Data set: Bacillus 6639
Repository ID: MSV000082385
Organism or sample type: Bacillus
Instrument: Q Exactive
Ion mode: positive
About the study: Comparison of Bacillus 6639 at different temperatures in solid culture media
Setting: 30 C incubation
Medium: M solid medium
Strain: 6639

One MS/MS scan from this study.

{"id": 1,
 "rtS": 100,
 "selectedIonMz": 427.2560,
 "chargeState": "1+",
 "peakList": {"86.097": [14, "C5H12N+"],"98.060": [7, "C5H8NO+"],"126.055": [7, "C6H8NO2+"],"140.071": [5, "C7H10NO2+"],"169.134": [7, "C9H17N2O+"],"183.149": [33, "C10H19N2O+"],"185.092": 3,"211.144": [30, "C11H19N2O2+"],"215.139": [100, "C10H19N2O3+"],"217.118": [36, "C9H17N2O4+"],"314.171": [35, "C14H24N3O5+"],"427.256": [10, "precursor"]}}
Result: C20H35N4O6+; most likely C20H34N4O6 as [M+H]+. No structure assigned.
